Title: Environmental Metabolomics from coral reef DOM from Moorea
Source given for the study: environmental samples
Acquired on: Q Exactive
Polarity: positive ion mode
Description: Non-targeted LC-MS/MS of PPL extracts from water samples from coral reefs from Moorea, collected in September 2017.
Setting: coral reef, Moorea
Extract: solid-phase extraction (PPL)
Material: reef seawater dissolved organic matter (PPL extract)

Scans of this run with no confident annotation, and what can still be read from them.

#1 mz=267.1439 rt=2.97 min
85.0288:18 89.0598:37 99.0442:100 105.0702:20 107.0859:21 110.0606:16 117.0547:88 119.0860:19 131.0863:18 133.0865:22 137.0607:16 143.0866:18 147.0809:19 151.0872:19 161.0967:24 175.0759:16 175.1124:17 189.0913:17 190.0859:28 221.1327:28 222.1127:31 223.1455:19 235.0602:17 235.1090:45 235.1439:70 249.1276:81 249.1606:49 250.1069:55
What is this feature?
Small ions: 151.0872 C8H11N2O+, 133.0865 C6H13O3+, 117.0547 C5H9O3+, 110.0606 C6H8NO+, 89.0598 C4H9O2+.

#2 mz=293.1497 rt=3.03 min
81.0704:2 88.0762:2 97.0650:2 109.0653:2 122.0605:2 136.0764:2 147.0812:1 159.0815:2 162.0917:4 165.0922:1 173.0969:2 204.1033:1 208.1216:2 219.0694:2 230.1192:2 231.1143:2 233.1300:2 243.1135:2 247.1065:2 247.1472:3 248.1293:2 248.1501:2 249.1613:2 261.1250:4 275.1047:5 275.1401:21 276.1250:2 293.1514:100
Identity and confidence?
Small ions: 136.0764 C8H10NO+, 122.0605 C7H8NO+, 109.0653 C7H9O+, 97.0650 C6H9O+, 88.0762 C4H10NO+, 81.0704 C6H9+.

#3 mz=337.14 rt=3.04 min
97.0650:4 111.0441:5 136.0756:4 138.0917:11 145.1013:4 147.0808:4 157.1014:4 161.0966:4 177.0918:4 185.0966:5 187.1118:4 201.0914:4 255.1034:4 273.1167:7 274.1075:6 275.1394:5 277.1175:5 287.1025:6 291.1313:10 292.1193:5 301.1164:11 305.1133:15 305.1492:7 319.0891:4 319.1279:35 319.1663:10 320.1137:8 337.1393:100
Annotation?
Small ions: 157.1014 C12H13+, 145.1013 C11H13+, 138.0917 C8H12NO+, 136.0756 C8H10NO+, 111.0441 C6H7O2+, 97.0650 C6H9O+.

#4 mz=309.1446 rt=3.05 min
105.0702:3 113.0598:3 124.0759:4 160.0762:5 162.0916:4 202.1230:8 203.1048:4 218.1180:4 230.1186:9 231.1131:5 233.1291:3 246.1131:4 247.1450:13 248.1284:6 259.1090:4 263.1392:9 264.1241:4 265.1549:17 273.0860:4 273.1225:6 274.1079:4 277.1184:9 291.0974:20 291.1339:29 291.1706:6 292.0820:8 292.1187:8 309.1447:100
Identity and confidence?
Small ions: 124.0759 C7H10NO+, 113.0598 C6H9O2+, 105.0702 C8H9+.

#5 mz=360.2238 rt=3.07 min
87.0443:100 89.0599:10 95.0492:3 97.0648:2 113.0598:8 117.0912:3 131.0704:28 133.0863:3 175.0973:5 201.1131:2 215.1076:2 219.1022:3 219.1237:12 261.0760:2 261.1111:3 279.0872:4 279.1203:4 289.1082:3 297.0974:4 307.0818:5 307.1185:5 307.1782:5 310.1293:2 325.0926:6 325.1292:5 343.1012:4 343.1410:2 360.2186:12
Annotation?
Small ions: 131.0704 C6H11O3+, 113.0598 C6H9O2+, 89.0599 C4H9O2+, 87.0443 C4H7O2+.

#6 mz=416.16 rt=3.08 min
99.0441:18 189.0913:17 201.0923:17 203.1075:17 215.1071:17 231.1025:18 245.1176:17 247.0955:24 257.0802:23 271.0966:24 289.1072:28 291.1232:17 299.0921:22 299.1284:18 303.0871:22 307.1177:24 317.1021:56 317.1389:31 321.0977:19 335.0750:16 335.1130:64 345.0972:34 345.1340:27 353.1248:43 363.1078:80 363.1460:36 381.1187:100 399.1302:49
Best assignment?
Small ions: 99.0441 C5H7O2+.

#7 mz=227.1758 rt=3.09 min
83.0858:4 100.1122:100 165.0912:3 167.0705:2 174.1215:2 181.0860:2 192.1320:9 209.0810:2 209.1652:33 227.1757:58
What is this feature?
Small ions: 100.1122 C6H14N+.

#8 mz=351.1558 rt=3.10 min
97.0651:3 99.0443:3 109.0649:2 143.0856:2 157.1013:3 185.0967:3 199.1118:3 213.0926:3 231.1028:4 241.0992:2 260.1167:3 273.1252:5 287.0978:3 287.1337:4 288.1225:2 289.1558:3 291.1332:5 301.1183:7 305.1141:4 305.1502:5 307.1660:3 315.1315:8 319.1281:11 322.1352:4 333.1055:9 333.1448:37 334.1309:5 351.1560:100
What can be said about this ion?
Small ions: 157.1013 C12H13+, 143.0856 C11H11+, 109.0649 C7H9O+, 99.0443 C5H7O2+, 97.0651 C6H9O+.

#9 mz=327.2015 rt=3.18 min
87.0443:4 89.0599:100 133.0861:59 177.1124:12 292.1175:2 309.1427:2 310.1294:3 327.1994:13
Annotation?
Small ions: 133.0861 C6H13O3+, 89.0599 C4H9O2+.

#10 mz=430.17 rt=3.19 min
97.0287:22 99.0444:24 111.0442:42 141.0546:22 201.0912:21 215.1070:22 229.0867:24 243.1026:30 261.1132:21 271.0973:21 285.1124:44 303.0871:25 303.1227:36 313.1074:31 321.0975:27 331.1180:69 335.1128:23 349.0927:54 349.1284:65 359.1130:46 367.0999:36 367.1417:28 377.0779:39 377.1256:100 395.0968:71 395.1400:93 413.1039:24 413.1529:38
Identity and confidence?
Small ions: 141.0546 C7H9O3+, 111.0442 C6H7O2+, 99.0444 C5H7O2+, 97.0287 C5H5O2+.

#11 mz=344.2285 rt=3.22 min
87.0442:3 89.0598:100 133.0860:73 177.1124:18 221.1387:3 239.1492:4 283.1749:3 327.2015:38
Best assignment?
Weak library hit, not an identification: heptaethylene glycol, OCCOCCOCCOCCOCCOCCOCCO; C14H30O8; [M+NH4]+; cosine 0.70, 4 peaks. Small ions: 133.0860 C6H13O3+, 89.0598 C4H9O2+.

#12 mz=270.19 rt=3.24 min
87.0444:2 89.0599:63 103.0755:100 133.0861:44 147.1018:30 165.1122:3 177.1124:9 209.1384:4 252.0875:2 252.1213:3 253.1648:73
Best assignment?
No confident match or formula.

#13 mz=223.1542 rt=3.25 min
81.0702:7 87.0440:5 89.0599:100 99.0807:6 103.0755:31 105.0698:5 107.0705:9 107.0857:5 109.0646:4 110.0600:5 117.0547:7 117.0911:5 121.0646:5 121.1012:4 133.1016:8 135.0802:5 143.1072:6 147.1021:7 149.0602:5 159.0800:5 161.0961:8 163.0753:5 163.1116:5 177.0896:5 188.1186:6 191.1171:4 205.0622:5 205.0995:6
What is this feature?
Small ions: 147.1021 C7H15O3+, 117.0911 C6H13O2+, 107.0705 C4H11O3+, 103.0755 C5H11O2+, 89.0599 C4H9O2+.

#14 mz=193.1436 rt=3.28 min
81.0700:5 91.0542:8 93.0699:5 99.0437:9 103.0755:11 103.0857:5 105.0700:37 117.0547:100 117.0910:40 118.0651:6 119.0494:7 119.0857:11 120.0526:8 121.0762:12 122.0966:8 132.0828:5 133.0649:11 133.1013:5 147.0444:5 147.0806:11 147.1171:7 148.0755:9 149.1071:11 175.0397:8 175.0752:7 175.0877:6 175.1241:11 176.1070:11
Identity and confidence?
Small ions: 149.1071 C9H13N2+, 122.0966 C8H12N+, 121.0762 C7H9N2+, 118.0651 C8H8N+, 117.0910 C6H13O2+, 103.0755 C5H11O2+.

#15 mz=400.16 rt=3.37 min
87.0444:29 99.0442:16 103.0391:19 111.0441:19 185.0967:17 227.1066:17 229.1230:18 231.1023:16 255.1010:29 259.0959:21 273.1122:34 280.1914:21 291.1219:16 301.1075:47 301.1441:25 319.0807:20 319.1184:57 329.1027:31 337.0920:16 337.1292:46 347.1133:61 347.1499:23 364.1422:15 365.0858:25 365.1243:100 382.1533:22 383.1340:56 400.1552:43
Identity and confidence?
Small ions: 111.0441 C6H7O2+, 103.0391 C4H7O3+, 99.0442 C5H7O2+, 87.0444 C4H7O2+.

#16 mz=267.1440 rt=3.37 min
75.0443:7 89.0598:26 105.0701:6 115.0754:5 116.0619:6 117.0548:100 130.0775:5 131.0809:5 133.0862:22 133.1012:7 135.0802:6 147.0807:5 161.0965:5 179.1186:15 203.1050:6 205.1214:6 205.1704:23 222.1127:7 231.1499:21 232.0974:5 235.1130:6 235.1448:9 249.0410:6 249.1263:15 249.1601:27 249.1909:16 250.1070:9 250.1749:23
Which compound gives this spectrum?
Small ions: 133.0862 C6H13O3+, 117.0548 C5H9O3+, 115.0754 C6H11O2+, 89.0598 C4H9O2+, 75.0443 C3H7O2+.

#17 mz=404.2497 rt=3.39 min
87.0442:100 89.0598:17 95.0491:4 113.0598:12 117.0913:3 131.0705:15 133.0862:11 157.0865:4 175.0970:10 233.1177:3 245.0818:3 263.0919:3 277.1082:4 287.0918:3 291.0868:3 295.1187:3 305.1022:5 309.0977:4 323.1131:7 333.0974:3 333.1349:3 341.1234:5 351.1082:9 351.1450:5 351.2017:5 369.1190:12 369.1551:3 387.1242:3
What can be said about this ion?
Small ions: 133.0862 C6H13O3+, 131.0705 C6H11O3+, 113.0598 C6H9O2+, 89.0598 C4H9O2+, 87.0442 C4H7O2+.

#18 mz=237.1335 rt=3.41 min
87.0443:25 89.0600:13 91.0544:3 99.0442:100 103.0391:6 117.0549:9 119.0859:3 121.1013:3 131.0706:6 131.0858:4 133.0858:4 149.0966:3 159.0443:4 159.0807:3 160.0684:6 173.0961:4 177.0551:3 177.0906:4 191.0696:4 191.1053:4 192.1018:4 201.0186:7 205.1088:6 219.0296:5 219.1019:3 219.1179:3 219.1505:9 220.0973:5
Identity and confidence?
Small ions: 131.0706 C6H11O3+, 117.0549 C5H9O3+, 103.0391 C4H7O3+, 89.0600 C4H9O2+, 87.0443 C4H7O2+.

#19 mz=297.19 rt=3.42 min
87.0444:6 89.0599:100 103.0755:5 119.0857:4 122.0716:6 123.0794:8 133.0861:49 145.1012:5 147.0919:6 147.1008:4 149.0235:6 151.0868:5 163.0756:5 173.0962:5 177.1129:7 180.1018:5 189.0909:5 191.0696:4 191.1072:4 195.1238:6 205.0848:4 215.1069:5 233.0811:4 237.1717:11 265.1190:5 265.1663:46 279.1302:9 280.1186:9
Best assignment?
Small ions: 133.0861 C6H13O3+, 89.0599 C4H9O2+, 87.0444 C4H7O2+.
